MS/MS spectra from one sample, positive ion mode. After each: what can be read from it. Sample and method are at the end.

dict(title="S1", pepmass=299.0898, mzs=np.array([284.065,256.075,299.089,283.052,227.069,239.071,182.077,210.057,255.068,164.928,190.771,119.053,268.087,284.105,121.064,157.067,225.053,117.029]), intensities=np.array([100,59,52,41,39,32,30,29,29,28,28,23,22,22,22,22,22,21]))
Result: Ion C17H15O5+, likely [M+H]+ of C17H14O5; structure open. Some main peaks are unassigned, so the spectrum may be mixed. Retention 5.3 min.

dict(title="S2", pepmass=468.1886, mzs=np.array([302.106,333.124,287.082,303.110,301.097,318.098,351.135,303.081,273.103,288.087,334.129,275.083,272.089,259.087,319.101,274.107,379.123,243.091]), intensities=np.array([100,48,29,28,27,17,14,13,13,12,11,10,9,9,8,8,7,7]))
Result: Tentatively COc1cc(-c2nc(C(=O)NCc3ccccc3)cc3c2[nH]c2ccccc23)cc(OC)c1OC (C28H25N3O4, [M+H]+). Likely class: Harmala alkaloids. Retention 5.9 min.
Ranked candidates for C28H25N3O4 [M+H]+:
- 0.58 COc1cc(-c2nc(C(=O)NCc3ccccc3)cc3c2[nH]c2ccccc23)cc(OC)c1OC
- 0.42 other
Peaks:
- m/z 243.091 C17H11N2+
- m/z 259.087 C17H11N2O+
- m/z 272.089 C15H14NO4+
- m/z 273.103 C18H13N2O+
- m/z 274.107 C15H16NO4+
- m/z 275.083 C17H11N2O2+
- m/z 287.082 C18H11N2O2+
- m/z 301.097 C19H13N2O2+
- m/z 333.124 C20H17N2O3+
- m/z 351.135 C20H19N2O4+
- m/z 379.123 C28H15N2+

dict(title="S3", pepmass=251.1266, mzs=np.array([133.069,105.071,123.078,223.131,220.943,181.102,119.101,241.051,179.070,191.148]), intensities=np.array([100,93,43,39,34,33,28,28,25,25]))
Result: Tentative composition C14H19O4+. This scan alone may not settle the call. Some main peaks are unassigned, so the spectrum may be mixed. Retention 5.9 min.

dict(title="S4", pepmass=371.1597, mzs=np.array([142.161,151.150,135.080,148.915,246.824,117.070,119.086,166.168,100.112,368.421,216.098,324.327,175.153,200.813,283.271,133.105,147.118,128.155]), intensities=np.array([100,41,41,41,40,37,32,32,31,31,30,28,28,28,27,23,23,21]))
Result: Low-mass fragments fit 151.150 C11H19+, 100.112 C6H14N+. No confident formula. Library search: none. Retention 6.1 min.

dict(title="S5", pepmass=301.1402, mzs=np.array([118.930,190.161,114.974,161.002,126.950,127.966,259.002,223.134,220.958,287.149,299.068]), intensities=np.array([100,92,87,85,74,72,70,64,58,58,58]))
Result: Ion formula C16H22NaO4+; adduct and structure open. This ion alone may not settle the call. Some main peaks are unassigned, so the spectrum may be mixed. Retention 6.2 min.

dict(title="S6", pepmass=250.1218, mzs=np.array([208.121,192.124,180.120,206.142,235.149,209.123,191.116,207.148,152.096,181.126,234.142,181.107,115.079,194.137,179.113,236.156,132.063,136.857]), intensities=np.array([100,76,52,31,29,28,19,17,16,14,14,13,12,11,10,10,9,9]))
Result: No confident formula. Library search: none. Retention 6.5 min.

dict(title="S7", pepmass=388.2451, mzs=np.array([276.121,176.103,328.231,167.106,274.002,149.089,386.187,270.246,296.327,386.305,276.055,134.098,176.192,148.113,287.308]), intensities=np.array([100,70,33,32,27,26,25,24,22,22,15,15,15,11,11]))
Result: Ranked ion formulas (unconfirmed): C23H34NO4+ 0.13. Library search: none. Retention 6.7 min.

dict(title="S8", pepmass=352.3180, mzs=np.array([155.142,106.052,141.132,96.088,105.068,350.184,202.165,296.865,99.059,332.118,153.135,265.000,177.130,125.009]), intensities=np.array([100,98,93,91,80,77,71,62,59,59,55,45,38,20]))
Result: Tentative composition C22H42NO2+. This scan alone may not settle the call. Some main peaks are unassigned, so the spectrum may be mixed. Retention 6.9 min.

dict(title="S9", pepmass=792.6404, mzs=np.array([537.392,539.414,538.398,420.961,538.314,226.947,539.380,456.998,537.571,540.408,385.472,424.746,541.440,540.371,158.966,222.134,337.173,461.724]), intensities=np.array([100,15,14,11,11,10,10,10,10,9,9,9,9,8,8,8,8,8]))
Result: Tentative composition C49H87NNaO5+. This ion alone may not settle the call. Retention 7.0 min.
Peaks:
- m/z 222.134 C9H20NO5+
- m/z 537.392 C33H54NaO4+
- m/z 540.371 C31H51NNaO5+

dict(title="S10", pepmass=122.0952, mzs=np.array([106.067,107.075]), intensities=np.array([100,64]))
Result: Tentatively N,N-Dimethylaniline, CN(C)c1ccccc1 (C8H11N, [M+H]+). Likely class: Pyridines and derivatives. Retention 7.3 min.
Ranked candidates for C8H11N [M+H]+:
- 0.58 N,N-Dimethylaniline, CN(C)c1ccccc1
- 0.05 2,4,6-Trimethylpyridine, Cc1cc(C)nc(C)c1
- 0.37 other
Peaks:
- m/z 106.067 C7H8N+

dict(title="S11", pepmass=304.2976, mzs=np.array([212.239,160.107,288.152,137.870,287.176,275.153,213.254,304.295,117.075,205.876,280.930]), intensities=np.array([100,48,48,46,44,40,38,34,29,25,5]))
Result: [M]+ of C21H38N; a weak lead is Benzododecinium, CCCCCCCCCCCC[N+](C)(C)Cc1ccccc1 or something close to it. Some main peaks are unassigned, so the spectrum may be mixed. Retention 7.3 min.

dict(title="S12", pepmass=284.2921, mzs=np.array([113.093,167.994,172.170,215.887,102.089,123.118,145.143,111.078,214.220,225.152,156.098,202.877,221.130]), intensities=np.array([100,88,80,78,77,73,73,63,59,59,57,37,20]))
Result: Tentative composition C18H38NO+. This scan alone may not settle the call. Some main peaks are unassigned, so the spectrum may be mixed. Retention 7.6 min.

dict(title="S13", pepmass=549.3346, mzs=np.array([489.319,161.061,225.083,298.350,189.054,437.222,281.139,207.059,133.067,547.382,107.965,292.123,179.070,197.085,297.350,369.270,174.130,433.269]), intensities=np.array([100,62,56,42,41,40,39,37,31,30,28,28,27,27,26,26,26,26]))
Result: Mass differences fit C2H4O2 to 489.319, C6H12O6 to 369.270. Ranked ion formulas (unconfirmed): C30H49N2O5S+ 0.08. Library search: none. Retention 7.7 min.

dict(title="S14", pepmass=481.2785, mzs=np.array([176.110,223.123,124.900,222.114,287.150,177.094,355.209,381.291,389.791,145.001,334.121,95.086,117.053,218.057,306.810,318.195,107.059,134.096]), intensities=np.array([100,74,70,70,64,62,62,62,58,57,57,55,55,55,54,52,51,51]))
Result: Low-mass fragments fit 117.053 C5H9O3+, 95.086 C7H11+. No confident formula. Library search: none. Retention 8.2 min.

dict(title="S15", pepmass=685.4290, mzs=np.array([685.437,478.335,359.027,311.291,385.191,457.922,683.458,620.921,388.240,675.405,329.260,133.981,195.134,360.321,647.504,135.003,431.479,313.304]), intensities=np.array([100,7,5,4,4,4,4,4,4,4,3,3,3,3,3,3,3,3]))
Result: Tentative composition C42H63NaO4P+. This ion alone may not settle the call. Retention 8.2 min.

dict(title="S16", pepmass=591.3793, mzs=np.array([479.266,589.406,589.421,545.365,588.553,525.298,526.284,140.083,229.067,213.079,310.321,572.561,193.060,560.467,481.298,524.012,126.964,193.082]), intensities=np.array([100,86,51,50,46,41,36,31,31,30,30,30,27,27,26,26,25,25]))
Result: No confident formula. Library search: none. Retention 8.3 min.

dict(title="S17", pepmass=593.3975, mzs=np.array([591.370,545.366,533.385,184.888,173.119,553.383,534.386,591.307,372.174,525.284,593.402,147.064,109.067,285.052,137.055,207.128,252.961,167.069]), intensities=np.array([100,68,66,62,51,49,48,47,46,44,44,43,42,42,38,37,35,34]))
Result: Tentative composition C32H58NaO8+. This scan alone may not settle the call. Some main peaks are unassigned, so the spectrum may be mixed. Retention 8.4 min.

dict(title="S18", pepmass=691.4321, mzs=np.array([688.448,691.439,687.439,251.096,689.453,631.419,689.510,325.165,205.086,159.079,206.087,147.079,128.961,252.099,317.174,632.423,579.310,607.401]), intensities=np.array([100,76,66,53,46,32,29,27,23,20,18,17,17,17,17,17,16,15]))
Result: Mass differences fit C2H4O2 to 631.419. No confident formula. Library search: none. Retention 8.4 min.

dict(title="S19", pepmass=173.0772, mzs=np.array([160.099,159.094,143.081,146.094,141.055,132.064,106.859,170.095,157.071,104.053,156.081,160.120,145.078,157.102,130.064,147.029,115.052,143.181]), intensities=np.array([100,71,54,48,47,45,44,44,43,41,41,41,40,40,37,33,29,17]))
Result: Low-mass fragments fit 132.064 C5H10NO3+. No confident formula. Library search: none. Retention 8.6 min.

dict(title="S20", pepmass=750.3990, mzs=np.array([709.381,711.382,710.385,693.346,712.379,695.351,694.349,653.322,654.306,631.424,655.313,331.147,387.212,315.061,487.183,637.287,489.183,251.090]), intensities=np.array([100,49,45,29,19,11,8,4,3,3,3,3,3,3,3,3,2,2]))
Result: Ranked ion formulas (unconfirmed): C46H56NO8+ 0.20. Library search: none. Retention 8.8 min.

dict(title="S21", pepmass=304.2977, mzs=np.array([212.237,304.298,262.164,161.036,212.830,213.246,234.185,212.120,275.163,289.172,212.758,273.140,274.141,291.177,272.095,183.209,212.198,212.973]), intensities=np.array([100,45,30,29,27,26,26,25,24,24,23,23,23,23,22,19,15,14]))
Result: Tentative composition C21H38N+. This scan alone may not settle the call. Some main peaks are unassigned, so the spectrum may be mixed. Retention 9.0 min.

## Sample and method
Instrument: maXis
Run type: standard
Method: Bruker maXis qTOF, positive ESI, C18 reversed phase LC-MS/MS
Material: natural product library compound MLS000697739
Project: NIH Natural Products Library
MassIVE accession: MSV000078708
